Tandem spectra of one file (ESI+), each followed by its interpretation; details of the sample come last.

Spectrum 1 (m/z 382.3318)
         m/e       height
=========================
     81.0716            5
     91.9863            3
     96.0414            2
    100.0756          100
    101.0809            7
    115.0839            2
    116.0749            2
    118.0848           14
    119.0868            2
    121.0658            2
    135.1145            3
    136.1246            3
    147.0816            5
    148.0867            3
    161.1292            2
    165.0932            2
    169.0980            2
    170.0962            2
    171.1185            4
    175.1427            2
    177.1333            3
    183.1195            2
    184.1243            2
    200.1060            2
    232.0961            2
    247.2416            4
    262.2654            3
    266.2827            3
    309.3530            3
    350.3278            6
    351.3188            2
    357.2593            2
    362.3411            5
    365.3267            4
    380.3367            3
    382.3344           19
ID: By mass alone: 100.0756 C5H10NO+. Formula candidates: C23H44NO3+ (score 0.10, explains 32%). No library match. Observed at 5.6 min.

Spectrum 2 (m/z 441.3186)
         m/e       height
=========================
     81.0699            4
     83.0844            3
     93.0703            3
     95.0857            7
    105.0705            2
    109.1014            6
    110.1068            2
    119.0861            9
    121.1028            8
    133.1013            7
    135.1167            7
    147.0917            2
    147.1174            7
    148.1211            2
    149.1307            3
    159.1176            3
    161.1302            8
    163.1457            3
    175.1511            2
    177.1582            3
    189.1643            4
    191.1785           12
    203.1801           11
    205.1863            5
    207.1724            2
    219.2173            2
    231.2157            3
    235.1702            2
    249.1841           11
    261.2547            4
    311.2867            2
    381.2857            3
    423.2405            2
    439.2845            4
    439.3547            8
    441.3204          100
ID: Losses from the precursor: C6H12O6 to 261.2547. By mass alone: 147.0917 C9H11N2+, 135.1167 C10H15+, 133.1013 C10H13+, 119.0861 C9H11+, 109.1014 C8H13+, 95.0857 C7H11+, 93.0703 C7H9+, 81.0699 C6H9+. Formula: undetermined. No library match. Observed at 6.0 min.

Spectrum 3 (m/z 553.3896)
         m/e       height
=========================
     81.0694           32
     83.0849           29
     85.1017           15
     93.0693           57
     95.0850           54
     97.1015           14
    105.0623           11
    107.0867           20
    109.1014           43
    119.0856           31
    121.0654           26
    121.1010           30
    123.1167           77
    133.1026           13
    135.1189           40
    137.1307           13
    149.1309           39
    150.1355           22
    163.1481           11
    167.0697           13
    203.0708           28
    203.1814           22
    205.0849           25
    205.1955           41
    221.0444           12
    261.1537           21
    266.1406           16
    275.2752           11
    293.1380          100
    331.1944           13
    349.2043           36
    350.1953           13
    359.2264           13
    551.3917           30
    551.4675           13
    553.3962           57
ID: By mass alone: 163.1481 C12H19+, 123.1167 C9H15+, 121.1010 C9H13+, 119.0856 C9H11+, 109.1014 C8H13+, 97.1015 C7H13+, 95.0850 C7H11+, 93.0693 C7H9+, 85.1017 C6H13+, 83.0849 C6H11+, 81.0694 C6H9+. Formula: undetermined. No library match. Observed at 6.7 min.

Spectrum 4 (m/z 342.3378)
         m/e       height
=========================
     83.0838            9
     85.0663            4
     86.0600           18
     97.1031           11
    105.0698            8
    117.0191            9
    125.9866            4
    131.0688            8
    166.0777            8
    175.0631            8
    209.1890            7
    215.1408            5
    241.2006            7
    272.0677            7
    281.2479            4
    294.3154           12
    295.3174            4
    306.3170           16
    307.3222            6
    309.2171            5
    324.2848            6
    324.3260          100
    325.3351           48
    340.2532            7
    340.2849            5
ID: Losses from the precursor: 2 H2O to 306.3170. By mass alone: 105.0698 C8H9+, 86.0600 C4H8NO+. Formula: undetermined. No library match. Observed at 6.8 min.

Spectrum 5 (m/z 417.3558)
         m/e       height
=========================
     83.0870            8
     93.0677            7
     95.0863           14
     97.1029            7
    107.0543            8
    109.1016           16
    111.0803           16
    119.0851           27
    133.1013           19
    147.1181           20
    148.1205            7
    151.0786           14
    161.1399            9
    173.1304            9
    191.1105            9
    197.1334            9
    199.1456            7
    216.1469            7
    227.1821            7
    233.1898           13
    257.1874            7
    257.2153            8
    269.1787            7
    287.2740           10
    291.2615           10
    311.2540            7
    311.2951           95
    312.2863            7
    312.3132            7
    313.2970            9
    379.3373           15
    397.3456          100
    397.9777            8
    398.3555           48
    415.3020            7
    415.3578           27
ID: Composition C24H49O5+; not identified further. A better scan would help confirm this. Much of the strong signal is not assigned to this ion. Observed at 6.9 min.

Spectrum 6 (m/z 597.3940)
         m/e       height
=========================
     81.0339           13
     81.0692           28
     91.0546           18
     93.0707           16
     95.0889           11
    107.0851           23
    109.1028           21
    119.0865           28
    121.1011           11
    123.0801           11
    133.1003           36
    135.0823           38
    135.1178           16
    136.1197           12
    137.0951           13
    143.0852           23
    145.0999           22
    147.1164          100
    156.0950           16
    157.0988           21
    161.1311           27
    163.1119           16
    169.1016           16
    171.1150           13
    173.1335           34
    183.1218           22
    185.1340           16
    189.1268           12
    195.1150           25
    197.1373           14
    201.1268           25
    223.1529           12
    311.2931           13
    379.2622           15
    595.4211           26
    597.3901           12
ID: Composition C40H53O4+; not identified further. A better scan would help confirm this. Observed at 6.9 min.

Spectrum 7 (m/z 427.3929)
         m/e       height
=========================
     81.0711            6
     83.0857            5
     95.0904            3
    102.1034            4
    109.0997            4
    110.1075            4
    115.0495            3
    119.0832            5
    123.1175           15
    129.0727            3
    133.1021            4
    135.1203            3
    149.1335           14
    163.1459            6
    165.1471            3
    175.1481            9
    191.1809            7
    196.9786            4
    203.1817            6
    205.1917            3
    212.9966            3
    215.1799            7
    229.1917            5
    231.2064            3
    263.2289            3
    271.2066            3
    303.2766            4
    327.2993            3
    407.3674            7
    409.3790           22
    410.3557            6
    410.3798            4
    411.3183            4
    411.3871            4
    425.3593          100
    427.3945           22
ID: Ion formula probably C30H51O+. Observed at 7.3 min.

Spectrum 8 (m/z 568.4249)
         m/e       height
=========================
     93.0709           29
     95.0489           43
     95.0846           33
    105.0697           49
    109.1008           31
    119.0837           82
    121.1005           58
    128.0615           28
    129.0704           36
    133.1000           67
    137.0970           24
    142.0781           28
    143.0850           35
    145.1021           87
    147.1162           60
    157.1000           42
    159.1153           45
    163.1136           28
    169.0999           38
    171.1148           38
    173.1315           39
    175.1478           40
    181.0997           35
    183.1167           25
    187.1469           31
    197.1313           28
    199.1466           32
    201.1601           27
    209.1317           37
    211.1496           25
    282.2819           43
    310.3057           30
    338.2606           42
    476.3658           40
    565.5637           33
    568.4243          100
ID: By mass alone: 147.1162 C11H15+, 143.0850 C11H11+, 129.0704 C10H9+, 109.1008 C8H13+, 105.0697 C8H9+, 95.0489 C6H7O+. Formula: undetermined. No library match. Observed at 7.6 min.

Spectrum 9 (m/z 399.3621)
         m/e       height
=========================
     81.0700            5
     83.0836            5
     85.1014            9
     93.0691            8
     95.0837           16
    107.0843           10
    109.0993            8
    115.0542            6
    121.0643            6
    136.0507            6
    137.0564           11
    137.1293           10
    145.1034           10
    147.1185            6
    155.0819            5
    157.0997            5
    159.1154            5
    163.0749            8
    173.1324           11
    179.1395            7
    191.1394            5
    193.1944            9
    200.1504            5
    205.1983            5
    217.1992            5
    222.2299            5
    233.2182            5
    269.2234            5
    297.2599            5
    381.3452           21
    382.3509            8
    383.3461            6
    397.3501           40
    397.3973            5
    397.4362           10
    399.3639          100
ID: Ion formula probably C28H47O+. Observed at 8.1 min.

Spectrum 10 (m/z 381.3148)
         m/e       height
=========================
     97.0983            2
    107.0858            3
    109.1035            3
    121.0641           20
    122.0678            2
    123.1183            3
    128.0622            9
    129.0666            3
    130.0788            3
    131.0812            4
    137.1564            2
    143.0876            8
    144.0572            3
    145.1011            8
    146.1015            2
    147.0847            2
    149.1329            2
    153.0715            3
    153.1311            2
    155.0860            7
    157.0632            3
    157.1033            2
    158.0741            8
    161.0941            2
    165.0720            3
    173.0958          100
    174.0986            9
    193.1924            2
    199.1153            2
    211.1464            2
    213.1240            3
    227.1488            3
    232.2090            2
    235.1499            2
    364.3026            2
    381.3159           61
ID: Formula candidates: C27H41O+ (score 0.75, explains 42%). Assuming C27H41O+: main product ions: 173.0958 C12H13O+, 155.0860 C12H11+, 145.1011 C11H13+, 121.0641 C8H9O+. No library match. Observed at 8.2 min.

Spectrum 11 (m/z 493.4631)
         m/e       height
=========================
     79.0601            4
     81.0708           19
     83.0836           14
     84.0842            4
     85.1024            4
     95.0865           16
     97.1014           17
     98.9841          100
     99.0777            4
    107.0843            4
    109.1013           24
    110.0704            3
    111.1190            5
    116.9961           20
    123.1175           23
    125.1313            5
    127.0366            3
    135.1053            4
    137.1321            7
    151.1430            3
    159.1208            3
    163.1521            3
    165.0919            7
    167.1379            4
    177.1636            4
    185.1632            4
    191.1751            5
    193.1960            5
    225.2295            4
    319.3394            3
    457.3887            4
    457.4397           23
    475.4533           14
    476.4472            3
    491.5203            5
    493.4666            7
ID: Losses from the precursor: H2O to 475.4533. By mass alone: 137.1321 C10H17+, 109.1013 C8H13+, 97.1014 C7H13+. Formula: undetermined. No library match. Observed at 8.5 min.

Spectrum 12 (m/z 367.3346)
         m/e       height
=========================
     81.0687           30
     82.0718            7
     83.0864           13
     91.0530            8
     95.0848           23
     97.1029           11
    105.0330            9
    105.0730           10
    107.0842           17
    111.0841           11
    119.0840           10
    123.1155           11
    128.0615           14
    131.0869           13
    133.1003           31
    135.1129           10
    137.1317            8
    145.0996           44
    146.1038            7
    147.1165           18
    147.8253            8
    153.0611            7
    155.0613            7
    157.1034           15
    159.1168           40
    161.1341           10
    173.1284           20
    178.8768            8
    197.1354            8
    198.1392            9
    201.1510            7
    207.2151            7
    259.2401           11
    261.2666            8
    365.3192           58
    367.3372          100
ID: Ion formula probably C27H43+. Observed at 8.7 min.

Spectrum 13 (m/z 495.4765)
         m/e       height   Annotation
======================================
     79.0543           14      C6H7+
     81.0693           43      C6H9+
     83.0862           59     C6H11+
     85.1011           29     C6H13+
     93.0679           10
     95.0848           29     C7H11+
     96.0893           10
     97.1009          100     C7H13+
     98.9837           76
     99.1162           13     C7H15+
    107.0849           13     C8H11+
    109.1003           17     C8H13+
    111.0820           10
    111.1165           55     C8H15+
    121.1009           10     C9H13+
    123.1170           23     C9H15+
    125.1316           19     C9H17+
    127.1488           14     C9H19+
    129.0899           16
    135.1164           16    C10H15+
    139.1135           16
    139.1489           12    C10H19+
    147.1188           18
    149.1346           18
    155.1062           13   C9H15O2+
    157.1206           10
    185.1563           11
    193.1616           13
    221.1877           10
    227.2016           10
    235.2054           10   C16H27O+
    441.4478           23
    459.4587           73
    460.4567           15
    477.4710           86
    478.4708           28
ID: Composition C32H63O3+; not identified further. A better scan would help confirm this. Estimated probability 0.97. Observed at 8.9 min.

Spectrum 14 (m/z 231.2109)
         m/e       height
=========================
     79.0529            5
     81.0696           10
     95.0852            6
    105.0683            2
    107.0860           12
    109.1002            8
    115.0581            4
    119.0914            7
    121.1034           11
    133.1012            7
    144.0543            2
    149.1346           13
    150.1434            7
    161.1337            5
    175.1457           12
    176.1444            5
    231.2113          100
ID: Ion formula probably C17H27+. Observed at 9.1 min.

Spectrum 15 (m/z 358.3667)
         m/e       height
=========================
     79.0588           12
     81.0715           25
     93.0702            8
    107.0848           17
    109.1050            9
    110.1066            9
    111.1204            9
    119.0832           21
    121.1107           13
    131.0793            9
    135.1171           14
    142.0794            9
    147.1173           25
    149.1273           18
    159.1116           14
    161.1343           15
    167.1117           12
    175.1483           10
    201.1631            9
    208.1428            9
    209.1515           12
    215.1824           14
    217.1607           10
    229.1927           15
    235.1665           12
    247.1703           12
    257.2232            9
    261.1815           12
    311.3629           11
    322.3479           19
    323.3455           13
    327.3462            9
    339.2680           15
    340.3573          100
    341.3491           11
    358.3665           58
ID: Ion formula probably C22H48NO2+. A better scan would help confirm this. Observed at 10.0 min.

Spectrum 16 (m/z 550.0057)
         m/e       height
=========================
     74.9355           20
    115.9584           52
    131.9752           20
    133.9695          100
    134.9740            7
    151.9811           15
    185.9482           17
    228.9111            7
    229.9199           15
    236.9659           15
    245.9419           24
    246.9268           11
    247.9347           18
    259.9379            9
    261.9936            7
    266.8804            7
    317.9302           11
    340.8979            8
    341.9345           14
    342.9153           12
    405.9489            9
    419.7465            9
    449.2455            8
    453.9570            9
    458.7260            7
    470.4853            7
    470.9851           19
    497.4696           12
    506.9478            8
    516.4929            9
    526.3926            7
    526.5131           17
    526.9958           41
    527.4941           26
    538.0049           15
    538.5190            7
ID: Reads as inorganic or metal-containing ion. Estimated probability 0.65. Observed at 11.1 min.

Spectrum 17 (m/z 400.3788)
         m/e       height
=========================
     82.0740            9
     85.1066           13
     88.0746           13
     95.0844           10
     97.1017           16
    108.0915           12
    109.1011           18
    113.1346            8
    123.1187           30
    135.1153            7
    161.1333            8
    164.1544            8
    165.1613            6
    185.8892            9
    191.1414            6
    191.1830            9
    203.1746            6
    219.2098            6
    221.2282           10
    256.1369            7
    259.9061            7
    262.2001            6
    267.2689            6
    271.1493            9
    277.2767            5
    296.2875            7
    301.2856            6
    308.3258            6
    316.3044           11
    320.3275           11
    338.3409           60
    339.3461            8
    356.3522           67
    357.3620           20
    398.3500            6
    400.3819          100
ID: By mass alone: 109.1011 C8H13+, 97.1017 C7H13+. Formula: undetermined. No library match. Observed at 11.6 min.

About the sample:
Sample origin: Homo sapiens
MS platform: maXis
Study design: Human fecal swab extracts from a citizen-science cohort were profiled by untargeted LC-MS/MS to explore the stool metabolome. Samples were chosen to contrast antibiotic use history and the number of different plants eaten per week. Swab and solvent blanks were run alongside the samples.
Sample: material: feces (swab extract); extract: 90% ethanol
Data set: AMG 500 09202016
